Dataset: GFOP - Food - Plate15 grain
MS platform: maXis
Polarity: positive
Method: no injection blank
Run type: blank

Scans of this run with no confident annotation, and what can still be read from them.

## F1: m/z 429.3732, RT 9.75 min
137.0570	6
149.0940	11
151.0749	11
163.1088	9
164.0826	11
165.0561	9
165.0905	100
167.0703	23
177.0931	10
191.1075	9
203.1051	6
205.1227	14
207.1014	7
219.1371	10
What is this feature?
The ion is C29H49O2+. Class: Prenol lipids. A better scan would help confirm this.
Peaks: 151.0749 C9H11O2+ | 164.0826 C10H12O2+• | 165.0905 C10H13O2+ | 191.1075 C12H15O2+ | 205.1227 C13H17O2+ | 219.1371 C14H19O2+
Ranked candidates for C29H48O2 [M+H]+: C=C(C)CCCC(C)CCCC(C)CCCC1(C)CCc2c(C)c(O)c(C)c(C)c2O1, p=30% | C=C(C)C(CCC(C)CCCC(C)C)CCC1(C)CCc2c(C)c(O)c(C)c(C)c2O1, p=3% | something else, p=67%

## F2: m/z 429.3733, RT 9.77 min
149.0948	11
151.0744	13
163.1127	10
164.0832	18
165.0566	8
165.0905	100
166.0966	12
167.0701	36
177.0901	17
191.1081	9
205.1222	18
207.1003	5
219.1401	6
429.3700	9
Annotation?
The ion is C29H49O2+. Class: Prenol lipids. A better scan would help confirm this.
Peaks: 151.0744 C9H11O2+ | 163.1127 C11H15O+ | 164.0832 C10H12O2+• | 165.0905 C10H13O2+ | 177.0901 C11H13O2+ | 205.1222 C13H17O2+ | 429.3700 C29H49O2+ (precursor)
Ranked candidates for C29H48O2 [M+H]+: C=C(C)CCCC(C)CCCC(C)CCCC1(C)CCc2c(C)c(O)c(C)c(C)c2O1, p=30% | C=C(C)C(CCC(C)CCCC(C)C)CCC1(C)CCc2c(C)c(O)c(C)c(C)c2O1, p=3% | something else, p=67%

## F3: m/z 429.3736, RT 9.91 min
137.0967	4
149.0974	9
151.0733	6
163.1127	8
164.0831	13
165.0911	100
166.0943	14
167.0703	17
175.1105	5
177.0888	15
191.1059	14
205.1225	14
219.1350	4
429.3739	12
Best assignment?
The ion is C29H49O2+. A better scan would help confirm this.
Peaks: 137.0967 C9H13O+ | 164.0831 C10H12O2+• | 165.0911 C10H13O2+ | 191.1059 C12H15O2+ | 205.1225 C13H17O2+ | 429.3739 C29H49O2+ (precursor)
Ranked candidates for C29H48O2 [M+H]+: C=C(C)CCCC(C)CCCC(C)CCCC1(C)CCc2c(C)c(O)c(C)c(C)c2O1, p=30% | C=C(C)C(CCC(C)CCCC(C)C)CCC1(C)CCc2c(C)c(O)c(C)c(C)c2O1, p=3% | something else, p=67%

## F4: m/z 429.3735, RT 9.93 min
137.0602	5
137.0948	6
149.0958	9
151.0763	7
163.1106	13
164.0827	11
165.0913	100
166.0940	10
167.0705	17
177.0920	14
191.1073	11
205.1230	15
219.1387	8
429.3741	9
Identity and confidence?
Tentative composition C29H49O2+.
Peaks: 137.0602 C8H9O2+ | 149.0958 C10H13O+ | 164.0827 C10H12O2+• | 165.0913 C10H13O2+ | 191.1073 C12H15O2+ | 205.1230 C13H17O2+ | 219.1387 C14H19O2+ | 429.3741 C29H49O2+ (precursor)
Ranked candidates: Cc1c(C)c2c(c(C)c1O)C=CC(C)(CCCC(C)CCCC(C)CCCC(C)C)O2 as [M+H]+, p=30% | Tocopherylquinone, CC1=C(C)C(=O)C(CCC(C)(O)CCCC(C)CCCC(C)CCCC(C)C)=C(C)C1=O as [M+H-H2O]+, p=7% | something else, p=63%

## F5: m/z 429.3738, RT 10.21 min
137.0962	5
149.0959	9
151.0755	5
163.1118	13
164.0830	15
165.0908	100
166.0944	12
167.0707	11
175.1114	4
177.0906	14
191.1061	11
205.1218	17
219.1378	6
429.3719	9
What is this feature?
C29H49O2+; most likely C29H48O2 as [M+H]+. No structure assigned. Class: Prenol lipids.
Peaks: 137.0962 C9H13O+ | 149.0959 C10H13O+ | 151.0755 C9H11O2+ | 163.1118 C11H15O+ | 164.0830 C10H12O2+• | 165.0908 C10H13O2+ | 177.0906 C11H13O2+ | 191.1061 C12H15O2+ | 205.1218 C13H17O2+ | 219.1378 C14H19O2+ | 429.3719 C29H49O2+ (precursor)
Ranked candidates for C29H48O2 [M+H]+: C=C(C)CCCC(C)CCCC(C)CCCC1(C)CCc2c(C)c(O)c(C)c(C)c2O1, p=30% | C=C(C)C(CCC(C)CCCC(C)C)CCC1(C)CCc2c(C)c(O)c(C)c(C)c2O1, p=3% | something else, p=67%

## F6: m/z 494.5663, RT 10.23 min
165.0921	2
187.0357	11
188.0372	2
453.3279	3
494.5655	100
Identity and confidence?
Tentative composition C34H72N+.

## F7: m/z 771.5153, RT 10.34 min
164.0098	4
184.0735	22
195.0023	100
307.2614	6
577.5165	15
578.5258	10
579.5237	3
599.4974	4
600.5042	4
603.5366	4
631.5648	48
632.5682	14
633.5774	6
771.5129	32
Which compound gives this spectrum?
Tentative composition C40H77NaO10P+.
Peaks: 184.0735 C9H12O4+• | 195.0023 C3H9NaO6P+ | 603.5366 C39H71O4+ | 631.5648 C39H76NaO4+ | 771.5129 C40H77NaO10P+ (precursor)

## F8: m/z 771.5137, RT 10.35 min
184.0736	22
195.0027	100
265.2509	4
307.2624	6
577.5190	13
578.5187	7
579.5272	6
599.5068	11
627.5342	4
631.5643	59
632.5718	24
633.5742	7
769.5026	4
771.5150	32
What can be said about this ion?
Tentative composition C40H77NaO10P+.
Peaks: 184.0736 C9H12O4+• | 195.0027 C3H9NaO6P+ | 265.2509 C16H34NaO+ | 631.5643 C39H76NaO4+ | 771.5150 C40H77NaO10P+ (precursor)

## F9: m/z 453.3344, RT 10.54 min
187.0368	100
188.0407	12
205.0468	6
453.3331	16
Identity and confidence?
Tentative composition C28H46NaO3+.
Peaks: 187.0368 C9H8NaO3+ | 453.3331 C28H46NaO3+ (precursor)
Ranked candidates for C28H46O3 [M+Na]+: Cc1c(O)cc2c(c1C=O)OC(C)(CCCC(C)CCCC(C)CCCC(C)C)CC2, p=11% | Cc1cc(O)c(C=O)c2c1OC(C)(CCCC(C)CCCC(C)CCCC(C)C)CC2, p=10% | CC(=O)c1c(O)ccc2c1OC(C)(CCCC(C)CCCC(C)CCCC(C)C)CC2, p=6% | CC(=O)c1cc2c(cc1O)OC(C)(CCCC(C)CCCC(C)CCCC(C)C)CC2, p=4% | something else, p=69%

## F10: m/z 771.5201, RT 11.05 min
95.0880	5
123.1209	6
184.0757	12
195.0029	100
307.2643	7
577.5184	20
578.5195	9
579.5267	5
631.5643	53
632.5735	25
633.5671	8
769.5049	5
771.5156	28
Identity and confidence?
Tentative composition C40H77NaO10P+.
Peaks: 195.0029 C3H9NaO6P+ | 631.5643 C39H76NaO4+ | 771.5156 C40H77NaO10P+ (precursor)

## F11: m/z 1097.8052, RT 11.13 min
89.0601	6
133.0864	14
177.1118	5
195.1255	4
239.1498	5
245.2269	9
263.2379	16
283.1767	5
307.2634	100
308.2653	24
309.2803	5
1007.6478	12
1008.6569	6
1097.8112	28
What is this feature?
Small ions: 133.0864 C6H13O3+, 89.0601 C4H9O2+.

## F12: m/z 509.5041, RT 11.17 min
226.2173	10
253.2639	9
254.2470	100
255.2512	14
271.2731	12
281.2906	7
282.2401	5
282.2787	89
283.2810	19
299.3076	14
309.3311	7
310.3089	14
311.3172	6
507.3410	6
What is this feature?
Tentatively N-[2-(tetradecanoylamino)ethyl]hexadecanamide, CCCCCCCCCCCCCCCC(=O)NCCNC(=O)CCCCCCCCCCCCC or a related isomer (C32H64N2O2, [M+H]+). Class: Fatty Acyls.
Peaks: 226.2173 C14H28NO+ | 253.2639 C16H33N2+ | 254.2470 C16H32NO+ | 271.2731 C16H35N2O+ | 282.2787 C18H36NO+ | 310.3089 C20H40NO+
Ranked candidates for C32H64N2O2 [M+H]+: N-[2-(tetradecanoylamino)ethyl]hexadecanamide, CCCCCCCCCCCCCCCC(=O)NCCNC(=O)CCCCCCCCCCCCC, p=50% | something else, p=50%

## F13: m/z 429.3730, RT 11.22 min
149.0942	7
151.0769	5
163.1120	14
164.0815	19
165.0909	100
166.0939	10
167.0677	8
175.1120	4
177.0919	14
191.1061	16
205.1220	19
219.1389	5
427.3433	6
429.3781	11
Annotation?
C29H49O2+; most likely C29H48O2 as [M+H]+. No structure assigned. Class: Prenol lipids.
Peaks: 163.1120 C11H15O+ | 165.0909 C10H13O2+ | 175.1120 C12H15O+ | 177.0919 C11H13O2+ | 191.1061 C12H15O2+ | 205.1220 C13H17O2+ | 219.1389 C14H19O2+
Ranked candidates for C29H48O2 [M+H]+: C=C(C)CCCC(C)CCCC(C)CCCC1(C)CCc2c(C)c(O)c(C)c(C)c2O1, p=30% | C=C(C)C(CCC(C)CCCC(C)C)CCC1(C)CCc2c(C)c(O)c(C)c(C)c2O1, p=3% | something else, p=67%

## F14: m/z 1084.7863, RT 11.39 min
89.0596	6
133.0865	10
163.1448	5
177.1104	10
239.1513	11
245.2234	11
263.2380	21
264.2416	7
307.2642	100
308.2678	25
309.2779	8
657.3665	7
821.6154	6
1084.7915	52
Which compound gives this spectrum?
Small ions: 133.0865 C6H13O3+, 89.0596 C4H9O2+.

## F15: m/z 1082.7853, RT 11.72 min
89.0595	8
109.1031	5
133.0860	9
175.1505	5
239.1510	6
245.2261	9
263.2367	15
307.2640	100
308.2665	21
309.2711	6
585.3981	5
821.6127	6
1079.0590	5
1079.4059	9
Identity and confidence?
Small ions: 133.0860 C6H13O3+, 89.0595 C4H9O2+.

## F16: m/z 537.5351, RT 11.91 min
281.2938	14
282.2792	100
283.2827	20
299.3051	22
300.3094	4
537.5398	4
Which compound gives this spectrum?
Tentatively N-[2-(hexadecanoylamino)ethyl]hexadecanamide, CCCCCCCCCCCCCCCC(=O)NCCNC(=O)CCCCCCCCCCCCCCC or a related isomer (C34H68N2O2, [M+H]+). Class: Fatty Acyls.
Peaks: 281.2938 C18H37N2+ | 282.2792 C18H36NO+ | 299.3051 C18H39N2O+ | 537.5398 C34H69N2O2+ (precursor)
Ranked candidates for C34H68N2O2 [M+H]+: N-[2-(hexadecanoylamino)ethyl]hexadecanamide, CCCCCCCCCCCCCCCC(=O)NCCNC(=O)CCCCCCCCCCCCCCC, p=54% | something else, p=46%

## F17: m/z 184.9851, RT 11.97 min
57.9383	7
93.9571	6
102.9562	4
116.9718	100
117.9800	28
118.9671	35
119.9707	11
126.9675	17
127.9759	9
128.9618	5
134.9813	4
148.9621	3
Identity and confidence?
Likely inorganic or metal-containing ion.

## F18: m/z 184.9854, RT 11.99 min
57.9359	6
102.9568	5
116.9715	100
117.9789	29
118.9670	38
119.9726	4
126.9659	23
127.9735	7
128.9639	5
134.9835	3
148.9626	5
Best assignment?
Likely inorganic or metal-containing ion.

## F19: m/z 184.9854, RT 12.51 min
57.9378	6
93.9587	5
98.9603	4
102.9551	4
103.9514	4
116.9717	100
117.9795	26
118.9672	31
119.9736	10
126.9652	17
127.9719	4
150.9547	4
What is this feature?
Likely inorganic or metal-containing ion.

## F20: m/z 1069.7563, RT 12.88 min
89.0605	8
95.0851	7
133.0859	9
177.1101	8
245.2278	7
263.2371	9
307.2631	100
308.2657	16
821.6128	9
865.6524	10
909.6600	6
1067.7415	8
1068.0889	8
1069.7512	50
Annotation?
Small ions: 133.0859 C6H13O3+, 95.0851 C7H11+, 89.0605 C4H9O2+.

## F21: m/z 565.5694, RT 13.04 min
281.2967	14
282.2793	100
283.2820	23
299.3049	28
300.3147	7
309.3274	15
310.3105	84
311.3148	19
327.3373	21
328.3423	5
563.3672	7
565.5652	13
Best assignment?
Tentatively N-[2-(hexadecanoylamino)ethyl]octadecanamide, CCCCCCCCCCCCCCCCCC(=O)NCCNC(=O)CCCCCCCCCCCCCCC or a related isomer (C36H72N2O2, [M+H]+). Class: Fatty Acyls.
Peaks: 282.2793 C18H36NO+ | 299.3049 C18H39N2O+ | 309.3274 C20H41N2+ | 310.3105 C20H40NO+ | 327.3373 C20H43N2O+ | 565.5652 C36H73N2O2+ (precursor)
Ranked candidates for C36H72N2O2 [M+H]+: N-[2-(hexadecanoylamino)ethyl]octadecanamide, CCCCCCCCCCCCCCCCCC(=O)NCCNC(=O)CCCCCCCCCCCCCCC, p=54% | something else, p=46%

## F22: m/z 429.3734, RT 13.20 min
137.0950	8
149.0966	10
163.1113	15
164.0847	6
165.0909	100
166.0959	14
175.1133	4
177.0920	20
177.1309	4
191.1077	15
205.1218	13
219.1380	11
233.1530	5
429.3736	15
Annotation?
C29H49O2+; most likely C29H48O2 as [M+H]+. No structure assigned. Class: Prenol lipids.
Peaks: 149.0966 C10H13O+ | 163.1113 C11H15O+ | 165.0909 C10H13O2+ | 205.1218 C13H17O2+ | 219.1380 C14H19O2+ | 233.1530 C15H21O2+ | 429.3736 C29H49O2+ (precursor)
Ranked candidates for C29H48O2 [M+H]+: C=C(C)CCCC(C)CCCC(C)CCCC1(C)CCc2c(C)c(O)c(C)c(C)c2O1, p=30% | C=C(C)C(CCC(C)CCCC(C)C)CCC1(C)CCc2c(C)c(O)c(C)c(C)c2O1, p=3% | something else, p=67%

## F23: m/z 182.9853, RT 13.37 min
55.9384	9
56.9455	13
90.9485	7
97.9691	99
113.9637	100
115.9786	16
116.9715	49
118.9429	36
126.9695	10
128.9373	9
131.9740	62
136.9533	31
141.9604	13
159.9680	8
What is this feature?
Likely inorganic or metal-containing ion.
